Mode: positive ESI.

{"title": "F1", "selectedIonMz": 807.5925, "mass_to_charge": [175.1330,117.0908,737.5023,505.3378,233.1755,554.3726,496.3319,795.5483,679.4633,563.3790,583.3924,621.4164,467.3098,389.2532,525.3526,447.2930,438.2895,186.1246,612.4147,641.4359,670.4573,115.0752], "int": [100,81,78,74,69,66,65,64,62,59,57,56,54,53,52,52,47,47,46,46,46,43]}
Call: Fragments with one fitting formula: 117.0908 C6H13O2+, 115.0752 C6H11O2+. Elutes at 11.0 min.

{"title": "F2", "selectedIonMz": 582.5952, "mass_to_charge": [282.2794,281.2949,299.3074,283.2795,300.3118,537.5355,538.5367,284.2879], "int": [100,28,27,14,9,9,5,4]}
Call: [M+NH4]+ of C36H72N2O2; probably N-[2-(hexadecanoylamino)ethyl]octadecanamide, CCCCCCCCCCCCCCCCCC(=O)NCCNC(=O)CCCCCCCCCCCCCCC or a near isomer. Confidence 0.71. Elutes at 11.2 min.
Chance of each structure for C36H72N2O2 [M+NH4]+: N-[2-(hexadecanoylamino)ethyl]octadecanamide, CCCCCCCCCCCCCCCCCC(=O)NCCNC(=O)CCCCCCCCCCCCCCC (0.71); not listed (0.29)
Annotated peaks: 281.2949 = C18H37N2+; 282.2794 = C18H36NO+; 537.5355 = C34H69N2O2+ loss of C2H7N

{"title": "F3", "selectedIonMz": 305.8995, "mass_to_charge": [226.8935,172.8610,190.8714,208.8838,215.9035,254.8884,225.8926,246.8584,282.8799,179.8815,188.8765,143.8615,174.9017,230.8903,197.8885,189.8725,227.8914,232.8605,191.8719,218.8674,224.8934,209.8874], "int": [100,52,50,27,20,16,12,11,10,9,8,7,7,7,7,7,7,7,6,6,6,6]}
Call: Likely inorganic or metal-containing ion. Confidence 0.80. Elutes at 12.3 min.

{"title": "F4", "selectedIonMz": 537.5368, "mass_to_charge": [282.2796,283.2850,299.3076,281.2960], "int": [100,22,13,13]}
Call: Composition C34H69N2O2+; not identified further. This scan alone may not settle the call. Elutes at 11.2 min.

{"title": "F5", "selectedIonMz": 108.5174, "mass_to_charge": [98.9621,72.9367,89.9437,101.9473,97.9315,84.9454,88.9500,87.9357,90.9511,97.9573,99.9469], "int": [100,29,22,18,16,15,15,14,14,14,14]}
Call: Likely inorganic or metal-containing ion. This scan alone may not settle the call. Confidence 0.78. Elutes at 12.2 min.

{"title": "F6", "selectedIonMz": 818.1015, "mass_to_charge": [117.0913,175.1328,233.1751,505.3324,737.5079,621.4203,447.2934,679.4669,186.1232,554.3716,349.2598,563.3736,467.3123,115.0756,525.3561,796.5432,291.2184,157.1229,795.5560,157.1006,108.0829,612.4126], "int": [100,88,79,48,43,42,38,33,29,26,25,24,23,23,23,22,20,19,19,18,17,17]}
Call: Fragments with one fitting formula: 157.1006 C12H13+, 117.0913 C6H13O2+, 115.0756 C6H11O2+. Elutes at 11.7 min.

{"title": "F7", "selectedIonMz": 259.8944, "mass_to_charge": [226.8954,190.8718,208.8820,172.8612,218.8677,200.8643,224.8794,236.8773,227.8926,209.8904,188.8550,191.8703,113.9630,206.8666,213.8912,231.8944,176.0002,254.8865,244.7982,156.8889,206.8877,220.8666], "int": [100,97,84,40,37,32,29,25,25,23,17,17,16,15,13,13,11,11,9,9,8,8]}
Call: Likely inorganic or metal-containing ion. Confidence 0.80. Elutes at 12.3 min.

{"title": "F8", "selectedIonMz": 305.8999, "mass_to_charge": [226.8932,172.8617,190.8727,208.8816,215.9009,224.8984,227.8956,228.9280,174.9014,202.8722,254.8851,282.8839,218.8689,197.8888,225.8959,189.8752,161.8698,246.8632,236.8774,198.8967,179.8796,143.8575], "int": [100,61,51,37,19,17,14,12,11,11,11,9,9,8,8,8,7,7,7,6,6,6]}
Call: Likely inorganic or metal-containing ion. Confidence 0.80. Elutes at 12.3 min.

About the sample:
Sample origin: Mus musculus
Acquired on: impact
Health: healthy
Material: caecum tissue
Method: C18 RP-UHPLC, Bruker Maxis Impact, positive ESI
Extract: methanol-water (1:1)
Dataset: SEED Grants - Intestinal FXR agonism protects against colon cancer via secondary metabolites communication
Keywords: SEED Grants, Mouse, GNPS, Metabolomics
